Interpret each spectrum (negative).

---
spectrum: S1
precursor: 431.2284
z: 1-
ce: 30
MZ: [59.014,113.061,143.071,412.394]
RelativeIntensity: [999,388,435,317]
Composition C21H35O9-; not identified further. This scan alone may not settle the call. Confidence 0.91. RT 1026 s.
Fragment ions: m/z 59.014 C2H3O2-; m/z 113.061 C6H9O2-; m/z 143.071 C7H11O3-

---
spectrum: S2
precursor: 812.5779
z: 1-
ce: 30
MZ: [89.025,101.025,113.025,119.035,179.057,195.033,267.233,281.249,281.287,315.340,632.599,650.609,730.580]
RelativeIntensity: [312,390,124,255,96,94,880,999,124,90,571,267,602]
Unknown. RT 1026 s.

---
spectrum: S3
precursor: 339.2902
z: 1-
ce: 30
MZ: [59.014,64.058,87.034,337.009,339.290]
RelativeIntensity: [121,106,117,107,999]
Tentative composition C21H39O3-. The spectrum may be mixed. RT 1026 s.

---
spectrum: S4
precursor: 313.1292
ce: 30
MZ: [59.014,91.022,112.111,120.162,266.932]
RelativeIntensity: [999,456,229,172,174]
Composition C15H21O7-; not identified further. This ion alone may not settle the call. The spectrum may be mixed. RT 1027 s.

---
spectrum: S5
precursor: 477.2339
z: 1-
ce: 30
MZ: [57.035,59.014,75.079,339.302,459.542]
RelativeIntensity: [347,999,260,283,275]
Tentative composition C22H37O11-. Confidence 0.51. The spectrum may be mixed. RT 1027 s.
Fragment ions: m/z 57.035 C3H5O-; m/z 59.014 C2H3O2-

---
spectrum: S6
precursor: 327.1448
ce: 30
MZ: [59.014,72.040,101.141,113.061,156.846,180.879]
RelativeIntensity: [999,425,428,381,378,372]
Tentative composition C16H23O7-. This scan alone may not settle the call. The spectrum may be mixed. RT 1027 s.

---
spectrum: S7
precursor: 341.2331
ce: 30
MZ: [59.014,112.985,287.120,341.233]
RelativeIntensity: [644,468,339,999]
Tentative composition C19H33O5-. The spectrum may be mixed. RT 1027 s.

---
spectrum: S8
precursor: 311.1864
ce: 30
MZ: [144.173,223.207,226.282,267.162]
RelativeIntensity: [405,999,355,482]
Tentative composition C17H27O5-. The spectrum may be mixed. RT 1027 s.

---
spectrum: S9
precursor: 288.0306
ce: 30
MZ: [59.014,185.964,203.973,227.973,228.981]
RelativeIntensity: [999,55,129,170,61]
Tentative formulas, best first: C7H15NO7PS- (score 0.10, explains 82%). The spectrum may be mixed. RT 1027 s.

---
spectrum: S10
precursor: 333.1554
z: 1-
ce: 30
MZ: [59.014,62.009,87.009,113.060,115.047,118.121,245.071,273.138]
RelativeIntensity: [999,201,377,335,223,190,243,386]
Composition C15H25O8-; not identified further. This scan alone may not settle the call. Confidence 0.93. RT 1027 s.
Fragment ions: m/z 59.014 C2H3O2-; m/z 87.009 C3H3O3-; m/z 113.060 C6H9O2-

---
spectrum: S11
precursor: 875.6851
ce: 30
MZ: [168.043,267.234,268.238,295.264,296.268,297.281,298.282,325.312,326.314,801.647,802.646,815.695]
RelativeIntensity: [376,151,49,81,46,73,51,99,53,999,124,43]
Tentative composition C48H96N2O9P-. The spectrum may be mixed. RT 1028 s.

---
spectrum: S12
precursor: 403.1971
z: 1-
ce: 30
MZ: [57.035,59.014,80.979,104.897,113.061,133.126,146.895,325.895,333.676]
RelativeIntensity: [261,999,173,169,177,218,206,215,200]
Composition C19H31O9-; not identified further. This scan alone may not settle the call. Confidence 0.97. The spectrum may be mixed. RT 1028 s.
Fragment ions: m/z 57.035 C3H5O-; m/z 59.014 C2H3O2-; m/z 113.061 C6H9O2-

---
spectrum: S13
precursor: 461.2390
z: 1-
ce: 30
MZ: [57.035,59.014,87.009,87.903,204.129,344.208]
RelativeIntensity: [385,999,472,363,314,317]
Tentative composition C22H37O10-. This scan alone may not settle the call. Confidence 0.88. The spectrum may be mixed. RT 1028 s.
Fragment ions: m/z 57.035 C3H5O-; m/z 59.014 C2H3O2-; m/z 87.009 C3H3O3-

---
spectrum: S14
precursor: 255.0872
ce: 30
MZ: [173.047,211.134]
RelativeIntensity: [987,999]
Tentative composition C12H15O6-. This scan alone may not settle the call. The spectrum may be mixed. RT 1028 s.

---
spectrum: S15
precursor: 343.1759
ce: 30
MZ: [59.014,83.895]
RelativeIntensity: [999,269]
Composition C17H27O7-; not identified further. This scan alone may not settle the call. Confidence 0.97. The spectrum may be mixed. RT 1028 s.
Fragment ions: m/z 59.014 C2H3O2-

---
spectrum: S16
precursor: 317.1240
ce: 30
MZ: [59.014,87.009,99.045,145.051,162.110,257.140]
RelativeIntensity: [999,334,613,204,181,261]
Composition C14H21O8-; not identified further. This scan alone may not settle the call. Confidence 0.95. The spectrum may be mixed. RT 1028 s.
Fragment ions: m/z 59.014 C2H3O2-; m/z 87.009 C3H3O3-; m/z 99.045 C5H7O2-; m/z 145.051 C6H9O4- (C8H12O4 lost)

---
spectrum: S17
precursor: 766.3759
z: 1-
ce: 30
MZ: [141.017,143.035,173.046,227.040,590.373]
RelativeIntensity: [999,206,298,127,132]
Unknown. RT 1029 s.

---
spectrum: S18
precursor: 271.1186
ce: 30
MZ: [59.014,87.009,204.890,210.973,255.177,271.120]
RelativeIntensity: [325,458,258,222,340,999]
Tentative composition C13H19O6-. RT 1029 s.

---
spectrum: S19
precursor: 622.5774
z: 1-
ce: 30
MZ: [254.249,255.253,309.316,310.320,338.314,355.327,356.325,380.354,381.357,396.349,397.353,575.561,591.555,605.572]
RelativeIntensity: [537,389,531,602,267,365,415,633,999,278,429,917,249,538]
Composition C39H76NO4-; not identified further. RT 1029 s.

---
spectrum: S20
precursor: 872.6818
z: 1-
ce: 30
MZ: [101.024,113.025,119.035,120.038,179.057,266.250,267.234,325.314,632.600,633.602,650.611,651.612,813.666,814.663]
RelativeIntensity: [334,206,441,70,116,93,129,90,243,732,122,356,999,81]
Tentative composition C49H94NO11-. RT 1029 s.

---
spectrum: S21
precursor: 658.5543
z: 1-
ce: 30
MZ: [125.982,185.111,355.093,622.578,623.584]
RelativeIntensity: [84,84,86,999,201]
Likely inorganic or metal-containing ion. Confidence 0.65. RT 1029 s.

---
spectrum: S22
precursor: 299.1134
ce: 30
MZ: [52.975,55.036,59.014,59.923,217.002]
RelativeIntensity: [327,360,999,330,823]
Tentative composition C14H19O7-. This scan alone may not settle the call. The spectrum may be mixed. RT 1029 s.

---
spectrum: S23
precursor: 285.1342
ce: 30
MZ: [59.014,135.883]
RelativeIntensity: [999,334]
Composition C14H21O6-; not identified further. This scan alone may not settle the call. Confidence 0.92. The spectrum may be mixed. RT 1030 s.
Fragment ions: m/z 59.014 C2H3O2-

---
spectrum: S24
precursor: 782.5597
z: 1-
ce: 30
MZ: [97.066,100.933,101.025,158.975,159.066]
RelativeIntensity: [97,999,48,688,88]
Unknown. RT 1030 s.

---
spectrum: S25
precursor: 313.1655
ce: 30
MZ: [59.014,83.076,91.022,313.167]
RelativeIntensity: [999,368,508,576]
Tentative composition C16H25O6-. This scan alone may not settle the call. Confidence 0.80. The spectrum may be mixed. RT 1030 s.
Fragment ions: m/z 59.014 C2H3O2-; m/z 313.167 precursor

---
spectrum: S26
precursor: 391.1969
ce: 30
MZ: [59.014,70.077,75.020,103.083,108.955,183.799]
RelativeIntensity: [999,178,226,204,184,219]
Tentative composition C18H31O9-. This scan alone may not settle the call. Some main peaks are unassigned, so the spectrum may be mixed. The spectrum may be mixed. RT 1030 s.

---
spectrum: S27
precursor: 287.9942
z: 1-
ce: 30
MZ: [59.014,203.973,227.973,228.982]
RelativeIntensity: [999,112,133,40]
Neutral losses: C2H4O2 to 227.973. Tentative formulas, best first: C6H11NO8PS- (score 0.18, explains 79%). RT 1030 s.

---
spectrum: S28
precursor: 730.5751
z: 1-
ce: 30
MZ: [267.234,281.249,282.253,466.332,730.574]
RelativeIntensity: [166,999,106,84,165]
Tentatively the lipid PE O-36:1 (C41H82NO7P, [M-H]-). Confidence 0.56. RT 1030 s.
Fragment ions: m/z 267.234 C17H31O2-; m/z 281.249 C18H33O2-; m/z 466.332 C23H49NO6P-; m/z 730.574 precursor

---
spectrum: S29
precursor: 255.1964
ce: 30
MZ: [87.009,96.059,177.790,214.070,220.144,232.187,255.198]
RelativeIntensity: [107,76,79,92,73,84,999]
Tentative composition C15H27O3-. The spectrum may be mixed. RT 1031 s.

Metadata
Source: Caenorhabditis elegans
Mass spectrometer: Thermo Orbitrap ID-X Tribrid
Study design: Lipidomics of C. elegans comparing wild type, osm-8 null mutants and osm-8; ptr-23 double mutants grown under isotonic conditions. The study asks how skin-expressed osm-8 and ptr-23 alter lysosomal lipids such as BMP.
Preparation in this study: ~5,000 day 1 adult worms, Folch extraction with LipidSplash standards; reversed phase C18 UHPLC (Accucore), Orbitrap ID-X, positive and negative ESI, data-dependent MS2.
This injection: material: whole worms (day 1 adults); genotype: wild type; time: day 1 adult; medium: NGM plates with OP50, 51 mM NaCl; method: negative mode lipidomics, C18
Data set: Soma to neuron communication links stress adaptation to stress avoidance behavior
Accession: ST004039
